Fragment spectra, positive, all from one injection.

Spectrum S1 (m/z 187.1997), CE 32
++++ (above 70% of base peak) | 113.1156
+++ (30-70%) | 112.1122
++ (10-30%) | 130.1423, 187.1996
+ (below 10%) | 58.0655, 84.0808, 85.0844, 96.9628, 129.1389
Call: Composition C10H24N3+; not identified further. What was isolated is the M+1 isotope of that ion. RT 29 s.

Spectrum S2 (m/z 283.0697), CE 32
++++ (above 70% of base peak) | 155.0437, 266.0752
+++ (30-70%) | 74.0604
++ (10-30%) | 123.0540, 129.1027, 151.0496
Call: By mass alone: 129.1027 C6H13N2O+, 74.0604 C3H8NO+. No confident formula. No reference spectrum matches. RT 38 s.

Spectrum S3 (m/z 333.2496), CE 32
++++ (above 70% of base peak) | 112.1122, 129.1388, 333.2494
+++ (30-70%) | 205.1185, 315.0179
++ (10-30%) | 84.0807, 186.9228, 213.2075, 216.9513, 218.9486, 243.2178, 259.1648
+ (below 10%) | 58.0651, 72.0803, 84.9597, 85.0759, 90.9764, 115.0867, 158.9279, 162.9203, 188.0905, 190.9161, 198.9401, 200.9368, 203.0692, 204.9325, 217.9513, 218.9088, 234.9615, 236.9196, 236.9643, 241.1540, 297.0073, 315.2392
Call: Candidate ion formulas, none certain: C15H33N4O4+ (62% of fragment height). If right, neutral C15H32N4O4, [M+H]+. Under C15H33N4O4+: fragments: 259.1648 C12H23N2O4+, 243.2178 C12H27N4O+, 213.2075 C11H25N4+, 205.1185 C8H17N2O4+, 129.1388 C7H17N2+, 115.0867 C5H11N2O+, 112.1122 C7H14N+, 85.0759 C4H9N2+, 84.0807 C5H10N+, 72.0803 C4H10N+. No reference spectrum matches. RT 33 s.

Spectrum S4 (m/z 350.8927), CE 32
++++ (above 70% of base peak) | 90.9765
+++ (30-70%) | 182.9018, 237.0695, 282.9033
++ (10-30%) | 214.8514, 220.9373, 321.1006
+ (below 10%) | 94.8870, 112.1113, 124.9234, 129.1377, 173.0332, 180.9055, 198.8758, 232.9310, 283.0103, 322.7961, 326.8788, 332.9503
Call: Reads as inorganic or metal-containing ion. Confidence 0.65. RT 35 s.

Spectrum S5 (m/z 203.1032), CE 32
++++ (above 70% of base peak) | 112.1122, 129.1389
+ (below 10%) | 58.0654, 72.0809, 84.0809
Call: By mass alone: 84.0809 C5H10N+. No confident formula. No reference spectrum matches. The spectrum may be mixed. RT 29 s.

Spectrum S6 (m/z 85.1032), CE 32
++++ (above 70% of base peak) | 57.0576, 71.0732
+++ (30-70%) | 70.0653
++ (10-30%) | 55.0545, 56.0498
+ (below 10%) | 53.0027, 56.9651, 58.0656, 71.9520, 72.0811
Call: By mass alone: 55.0545 C4H7+. No confident formula. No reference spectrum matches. The spectrum may be mixed. RT 29 s.

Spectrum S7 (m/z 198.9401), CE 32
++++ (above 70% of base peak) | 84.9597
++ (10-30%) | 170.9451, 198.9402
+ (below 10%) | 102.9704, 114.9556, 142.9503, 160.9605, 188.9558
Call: Reads as inorganic or metal-containing ion. Confidence 0.80. RT 32 s.

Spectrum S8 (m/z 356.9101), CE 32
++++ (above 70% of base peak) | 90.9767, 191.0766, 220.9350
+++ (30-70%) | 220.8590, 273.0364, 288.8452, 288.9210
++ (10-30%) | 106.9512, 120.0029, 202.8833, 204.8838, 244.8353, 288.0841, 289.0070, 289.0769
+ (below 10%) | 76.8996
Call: Reads as inorganic or metal-containing ion. Confidence 0.65. RT 35 s.

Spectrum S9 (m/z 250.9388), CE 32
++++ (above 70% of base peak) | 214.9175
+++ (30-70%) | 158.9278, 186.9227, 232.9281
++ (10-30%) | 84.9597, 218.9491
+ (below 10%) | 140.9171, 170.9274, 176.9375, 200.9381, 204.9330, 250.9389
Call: Reads as inorganic or metal-containing ion. Confidence 0.80. RT 32 s.

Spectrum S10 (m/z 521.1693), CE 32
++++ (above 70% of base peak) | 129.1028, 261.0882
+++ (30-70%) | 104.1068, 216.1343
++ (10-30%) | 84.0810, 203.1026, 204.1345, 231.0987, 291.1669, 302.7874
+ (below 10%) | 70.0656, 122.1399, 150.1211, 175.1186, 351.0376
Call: Possibly a dimer of the ion at 261.0882. By mass alone: 129.1028 C6H13N2O+, 104.1068 C5H14NO+, 84.0810 C5H10N+, 70.0656 C4H8N+. Commonly read as 104.1068 (choline), 84.0810 (lysine or pipecolate immonium), though other structures fit. No confident formula. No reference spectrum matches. RT 39 s.

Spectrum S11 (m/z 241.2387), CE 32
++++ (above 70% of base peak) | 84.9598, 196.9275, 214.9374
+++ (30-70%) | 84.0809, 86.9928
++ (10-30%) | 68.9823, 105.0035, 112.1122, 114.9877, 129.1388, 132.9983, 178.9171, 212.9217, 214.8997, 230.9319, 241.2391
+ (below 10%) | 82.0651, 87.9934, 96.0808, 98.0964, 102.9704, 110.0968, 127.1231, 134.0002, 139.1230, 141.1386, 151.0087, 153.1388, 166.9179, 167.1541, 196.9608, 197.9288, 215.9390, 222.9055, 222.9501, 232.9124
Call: Composition C13H29N4+; not identified further. This scan alone may not settle the call. Some main peaks are unassigned, so the spectrum may be mixed. The spectrum may be mixed. RT 31 s.

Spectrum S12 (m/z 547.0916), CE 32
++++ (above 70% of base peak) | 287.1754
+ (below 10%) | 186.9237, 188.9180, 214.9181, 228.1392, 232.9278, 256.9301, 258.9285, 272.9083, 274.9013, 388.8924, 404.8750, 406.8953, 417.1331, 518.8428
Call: Reads as inorganic or metal-containing ion. Confidence 0.65. RT 30 s.

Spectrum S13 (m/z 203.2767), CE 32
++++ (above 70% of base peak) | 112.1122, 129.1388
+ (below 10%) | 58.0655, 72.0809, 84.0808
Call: No confident formula. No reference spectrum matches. The spectrum may be mixed. RT 28 s.

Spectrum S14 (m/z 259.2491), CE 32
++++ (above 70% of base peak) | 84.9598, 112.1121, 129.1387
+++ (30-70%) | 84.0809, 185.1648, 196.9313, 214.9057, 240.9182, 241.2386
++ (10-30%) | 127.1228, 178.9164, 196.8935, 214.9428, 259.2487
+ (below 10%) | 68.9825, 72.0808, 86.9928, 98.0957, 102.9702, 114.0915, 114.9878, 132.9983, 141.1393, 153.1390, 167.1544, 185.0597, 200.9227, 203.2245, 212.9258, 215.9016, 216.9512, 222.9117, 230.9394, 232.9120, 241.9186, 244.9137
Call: Composition C13H31N4O+; not identified further. This scan alone may not settle the call. RT 30 s.

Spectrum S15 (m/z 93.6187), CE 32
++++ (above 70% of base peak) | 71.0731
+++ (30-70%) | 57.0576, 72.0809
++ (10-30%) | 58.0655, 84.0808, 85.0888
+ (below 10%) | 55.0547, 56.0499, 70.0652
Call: No confident formula. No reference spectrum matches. The spectrum may be mixed. RT 29 s.

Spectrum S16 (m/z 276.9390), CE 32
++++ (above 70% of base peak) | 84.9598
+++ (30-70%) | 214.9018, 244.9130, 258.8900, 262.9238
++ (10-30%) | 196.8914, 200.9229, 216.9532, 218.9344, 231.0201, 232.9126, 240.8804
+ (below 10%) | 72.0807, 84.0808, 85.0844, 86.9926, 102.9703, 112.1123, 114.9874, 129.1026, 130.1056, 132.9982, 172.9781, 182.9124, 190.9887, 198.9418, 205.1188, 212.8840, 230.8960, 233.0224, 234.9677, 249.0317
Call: Reads as inorganic or metal-containing ion. Confidence 0.65. The spectrum may be mixed. RT 33 s.

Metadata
Organism or sample type: Homo sapiens
MS platform: Thermo Q Exactive HF-X Orbitrap
Clinical group: low semen quality
Material: seminal plasma
Birth outcome: Live birth
Run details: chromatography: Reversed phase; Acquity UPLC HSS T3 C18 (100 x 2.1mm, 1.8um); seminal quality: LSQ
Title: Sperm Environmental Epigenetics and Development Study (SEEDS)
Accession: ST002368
